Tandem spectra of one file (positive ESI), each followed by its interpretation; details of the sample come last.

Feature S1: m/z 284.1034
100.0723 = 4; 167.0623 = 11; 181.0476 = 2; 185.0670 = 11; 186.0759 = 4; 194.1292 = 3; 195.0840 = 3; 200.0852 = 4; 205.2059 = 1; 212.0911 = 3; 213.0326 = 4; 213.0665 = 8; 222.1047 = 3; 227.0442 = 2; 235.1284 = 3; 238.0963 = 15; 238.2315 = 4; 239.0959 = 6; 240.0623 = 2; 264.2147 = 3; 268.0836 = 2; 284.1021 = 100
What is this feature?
Tentative composition C15H14N3O3+. This scan alone may not settle the call. Observed at 4.3 min.

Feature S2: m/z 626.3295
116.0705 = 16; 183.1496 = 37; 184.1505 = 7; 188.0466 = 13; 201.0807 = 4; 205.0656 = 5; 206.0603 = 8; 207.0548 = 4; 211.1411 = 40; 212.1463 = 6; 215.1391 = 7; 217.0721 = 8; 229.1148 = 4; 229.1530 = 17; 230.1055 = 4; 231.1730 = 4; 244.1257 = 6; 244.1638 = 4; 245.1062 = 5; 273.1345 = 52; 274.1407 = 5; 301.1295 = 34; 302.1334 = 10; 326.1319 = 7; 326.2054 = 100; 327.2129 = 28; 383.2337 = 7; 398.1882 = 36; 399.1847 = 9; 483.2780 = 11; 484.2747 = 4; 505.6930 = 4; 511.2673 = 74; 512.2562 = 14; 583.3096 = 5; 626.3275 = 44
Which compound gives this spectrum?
Ion C31H44N7O7+, likely [M+H]+ of C31H43N7O7; structure open. Observed at 4.4 min.
Assigned peaks: m/z 116.0705 C5H10NO2+; m/z 183.1496 C10H19N2O+; m/z 206.0603 C14H8NO+; m/z 211.1411 C6H19N4O4+; m/z 215.1391 C10H19N2O3+; m/z 229.1148 C5H17N4O6+; m/z 229.1530 C11H21N2O3+; m/z 230.1055 C11H12N5O+; m/z 244.1257 C5H18N5O6+; m/z 244.1638 C11H22N3O3+; m/z 399.1847 C17H27N4O7+; m/z 512.2562 C25H34N7O5+; m/z 626.3275 precursor

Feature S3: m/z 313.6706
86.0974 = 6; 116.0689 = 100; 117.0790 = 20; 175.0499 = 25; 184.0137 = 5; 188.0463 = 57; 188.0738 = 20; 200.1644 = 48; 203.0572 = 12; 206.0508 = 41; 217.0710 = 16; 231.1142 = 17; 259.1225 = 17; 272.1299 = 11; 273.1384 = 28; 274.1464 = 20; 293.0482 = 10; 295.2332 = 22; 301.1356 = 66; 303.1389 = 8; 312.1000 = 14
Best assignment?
By mass alone: 86.0974 C5H12N+. Observed at 4.4 min.

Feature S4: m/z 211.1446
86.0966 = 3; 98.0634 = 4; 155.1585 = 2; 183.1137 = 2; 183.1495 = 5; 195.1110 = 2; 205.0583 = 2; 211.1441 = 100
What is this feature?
Tentative composition C11H19N2O2+. Observed at 4.5 min.
Assigned peaks: m/z 86.0966 C5H12N+; m/z 183.1137 C9H15N2O2+ (loss of C2H4); m/z 183.1495 C10H19N2O+ (loss of CO); m/z 195.1110 C10H15N2O2+ (loss of CH4); m/z 211.1441 precursor
Candidates for C11H18N2O2 [M+H]+, with the chance of each: Cyclo(proline-leucine), CC(C)CC1NC(=O)C2CCCN2C1=O 0.08; CCCCC1NC(=O)C2CCCN2C1=O 0.03; none of these 0.89

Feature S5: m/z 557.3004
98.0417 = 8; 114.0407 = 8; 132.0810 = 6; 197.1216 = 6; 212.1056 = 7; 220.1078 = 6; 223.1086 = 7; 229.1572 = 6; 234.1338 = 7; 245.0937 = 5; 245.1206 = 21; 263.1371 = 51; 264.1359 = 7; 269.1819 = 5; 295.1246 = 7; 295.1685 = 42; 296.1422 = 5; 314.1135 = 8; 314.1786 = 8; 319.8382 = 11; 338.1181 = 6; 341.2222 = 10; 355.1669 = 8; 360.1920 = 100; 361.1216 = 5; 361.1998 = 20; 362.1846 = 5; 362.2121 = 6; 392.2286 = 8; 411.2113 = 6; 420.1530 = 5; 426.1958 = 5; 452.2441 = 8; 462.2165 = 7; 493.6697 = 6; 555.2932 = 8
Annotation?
Tentative composition C29H41N4O7+. This scan alone may not settle the call. Observed at 4.5 min.
Assigned peaks: m/z 132.0810 C9H10N+; m/z 212.1056 C14H14NO+; m/z 220.1078 C11H14N3O2+; m/z 223.1086 C11H15N2O3+; m/z 229.1572 C16H21O+; m/z 234.1338 C10H20NO5+; m/z 269.1819 C9H25N4O5+; m/z 295.1685 C20H23O2+; m/z 314.1135 C16H16N3O4+; m/z 355.1669 C20H23N2O4+; m/z 362.1846 C22H24N3O2+; m/z 362.2121 C24H28NO2+; m/z 452.2441 C27H34NO5+

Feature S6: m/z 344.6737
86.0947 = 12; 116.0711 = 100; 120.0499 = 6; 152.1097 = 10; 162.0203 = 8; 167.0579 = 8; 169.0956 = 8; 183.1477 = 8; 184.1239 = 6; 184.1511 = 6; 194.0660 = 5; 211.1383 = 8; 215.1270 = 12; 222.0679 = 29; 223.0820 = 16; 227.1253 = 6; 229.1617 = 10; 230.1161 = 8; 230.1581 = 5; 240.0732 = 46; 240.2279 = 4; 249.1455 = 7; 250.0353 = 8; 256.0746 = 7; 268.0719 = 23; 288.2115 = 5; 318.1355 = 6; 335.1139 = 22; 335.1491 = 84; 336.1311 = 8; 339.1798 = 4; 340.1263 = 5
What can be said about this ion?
By mass alone: 116.0711 C5H10NO2+, 86.0947 C5H12N+. Observed at 4.7 min.

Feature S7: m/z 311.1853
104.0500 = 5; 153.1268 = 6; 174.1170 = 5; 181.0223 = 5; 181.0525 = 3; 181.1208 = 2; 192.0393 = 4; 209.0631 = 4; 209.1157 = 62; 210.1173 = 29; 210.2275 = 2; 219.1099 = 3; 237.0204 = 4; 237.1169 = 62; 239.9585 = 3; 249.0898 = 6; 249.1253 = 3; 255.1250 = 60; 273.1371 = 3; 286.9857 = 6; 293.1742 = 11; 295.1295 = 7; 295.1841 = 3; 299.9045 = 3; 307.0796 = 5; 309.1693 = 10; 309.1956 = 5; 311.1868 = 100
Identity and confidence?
Tentative composition C17H27O5+. This scan alone may not settle the call. Observed at 4.9 min.
Assigned peaks: m/z 153.1268 C10H17O+; m/z 209.1157 C12H17O3+; m/z 255.1250 C13H19O5+ (loss of C4H8); m/z 293.1742 C17H25O4+ (loss of H2O); m/z 311.1868 precursor

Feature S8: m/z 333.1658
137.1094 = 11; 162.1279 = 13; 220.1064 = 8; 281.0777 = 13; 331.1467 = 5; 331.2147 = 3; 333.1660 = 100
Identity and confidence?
Tentative composition C17H26NaO5+. Another ion of the same compound would help confirm this. Observed at 4.9 min.

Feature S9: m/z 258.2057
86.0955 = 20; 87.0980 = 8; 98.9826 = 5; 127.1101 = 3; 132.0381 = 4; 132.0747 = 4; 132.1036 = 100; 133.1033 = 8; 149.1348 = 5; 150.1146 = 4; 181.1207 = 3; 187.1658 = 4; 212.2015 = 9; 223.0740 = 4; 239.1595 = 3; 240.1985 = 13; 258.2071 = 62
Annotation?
Ion formula C14H28NO3+; adduct and structure open. This scan alone may not settle the call. Much of the strong signal is not assigned to this ion. Observed at 5.0 min.

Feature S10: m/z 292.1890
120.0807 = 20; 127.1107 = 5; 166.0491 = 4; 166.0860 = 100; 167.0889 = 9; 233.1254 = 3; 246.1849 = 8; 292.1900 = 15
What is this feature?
Tentatively Phe-C8:0, CCCCCCCC(=O)NC(Cc1ccccc1)C(=O)O (C17H25NO3, [M+H]+). Likely class: Carboxylic acids and derivatives. Observed at 5.0 min.
Assigned peaks: m/z 120.0807 C8H10N+; m/z 127.1107 C8H15O+; m/z 166.0491 C8H8NO3+; m/z 166.0860 C9H12NO2+; m/z 246.1849 C16H24NO+ (loss of CH2O2); m/z 292.1900 precursor
Candidates for C17H25NO3 [M+H]+, with the chance of each: Phe-C8:0, CCCCCCCC(=O)NC(Cc1ccccc1)C(=O)O 0.54; none of these 0.46

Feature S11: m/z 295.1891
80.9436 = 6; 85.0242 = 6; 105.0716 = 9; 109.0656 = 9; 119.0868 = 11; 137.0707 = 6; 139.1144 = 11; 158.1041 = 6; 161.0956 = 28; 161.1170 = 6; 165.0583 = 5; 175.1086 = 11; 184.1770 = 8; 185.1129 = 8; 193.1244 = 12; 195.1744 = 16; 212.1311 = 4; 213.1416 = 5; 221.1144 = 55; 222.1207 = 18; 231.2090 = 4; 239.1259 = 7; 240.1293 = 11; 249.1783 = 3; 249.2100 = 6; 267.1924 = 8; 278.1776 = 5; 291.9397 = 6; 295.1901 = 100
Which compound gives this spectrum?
Ion C17H27O4+, likely [M+H]+ of C17H26O4; structure open. Observed at 5.1 min.
Assigned peaks: m/z 105.0716 C8H9+; m/z 109.0656 C7H9O+; m/z 119.0868 C9H11+; m/z 161.0956 C11H13O+; m/z 161.1170 C8H17O3+; m/z 195.1744 C13H23O+; m/z 221.1144 C13H17O3+ (loss of C4H10O); m/z 239.1259 C13H19O4+ (loss of C4H8); m/z 267.1924 C16H27O3+ (loss of CO); m/z 295.1901 precursor

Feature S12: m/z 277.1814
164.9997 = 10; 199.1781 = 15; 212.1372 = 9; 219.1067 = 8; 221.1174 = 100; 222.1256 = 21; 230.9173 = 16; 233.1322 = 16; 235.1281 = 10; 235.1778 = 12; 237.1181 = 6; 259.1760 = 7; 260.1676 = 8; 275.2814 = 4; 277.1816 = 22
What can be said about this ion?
Tentative composition C17H25O3+. This scan alone may not settle the call. Observed at 5.6 min.
Assigned peaks: m/z 221.1174 C13H17O3+ (loss of C4H8); m/z 277.1816 precursor

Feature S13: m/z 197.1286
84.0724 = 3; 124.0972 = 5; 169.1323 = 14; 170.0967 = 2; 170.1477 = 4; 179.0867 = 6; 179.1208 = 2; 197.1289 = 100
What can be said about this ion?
Tentative composition C10H17N2O2+. This scan alone may not settle the call. Observed at 5.8 min.

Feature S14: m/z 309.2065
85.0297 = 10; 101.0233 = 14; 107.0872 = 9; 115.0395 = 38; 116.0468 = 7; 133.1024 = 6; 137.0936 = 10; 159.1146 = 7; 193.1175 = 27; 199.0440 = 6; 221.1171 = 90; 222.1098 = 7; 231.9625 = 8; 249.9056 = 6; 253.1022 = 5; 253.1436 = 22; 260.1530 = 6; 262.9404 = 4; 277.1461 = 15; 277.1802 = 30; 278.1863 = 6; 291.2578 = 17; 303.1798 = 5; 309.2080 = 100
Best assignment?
Tentative composition C18H29O4+. This scan alone may not settle the call. Observed at 5.9 min.
Assigned peaks: m/z 85.0297 C4H5O2+; m/z 101.0233 C4H5O3+; m/z 107.0872 C8H11+; m/z 115.0395 C5H7O3+; m/z 133.1024 C10H13+; m/z 221.1171 C13H17O3+ (loss of C5H12O); m/z 253.1436 C14H21O4+ (loss of C4H8); m/z 277.1802 C17H25O3+ (loss of CH4O); m/z 309.2080 precursor

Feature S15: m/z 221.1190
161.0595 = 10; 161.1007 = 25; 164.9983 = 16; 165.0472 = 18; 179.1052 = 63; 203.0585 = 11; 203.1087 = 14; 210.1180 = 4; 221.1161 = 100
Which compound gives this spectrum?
Tentative composition C13H17O3+. This scan alone may not settle the call. Observed at 6.0 min.
Assigned peaks: m/z 161.0595 C10H9O2+ (loss of C3H8O); m/z 179.1052 C11H15O2+ (loss of C2H2O); m/z 203.1087 C13H15O2+ (loss of H2O); m/z 221.1161 precursor
Candidates for C13H16O3 [M+H]+, with the chance of each: Wilforonide, CC12CCC3=C(COC3=O)C1CCC(=O)C2 0.08; 2-acetyl-3,6,6-trimethyl-5,7-dihydro-1-benzofuran-4-one, CC(=O)c1oc2c(c1C)C(=O)CC(C)(C)C2 0.03; none of these 0.89

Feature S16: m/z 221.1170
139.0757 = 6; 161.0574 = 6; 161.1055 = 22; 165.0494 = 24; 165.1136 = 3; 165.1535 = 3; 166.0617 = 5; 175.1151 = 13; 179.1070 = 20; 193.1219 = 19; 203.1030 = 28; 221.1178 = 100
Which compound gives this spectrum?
Tentative composition C13H17O3+. Observed at 6.0 min.

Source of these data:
Source: Staphylococcus epidermidis
Instrument: maXis
Setting: healthy human skin isolate
Material: bacterial culture supernatant extract
Medium: Tryptic Soy Broth
Extract: methanol
Project: Staphylococcus healthy skin isolates
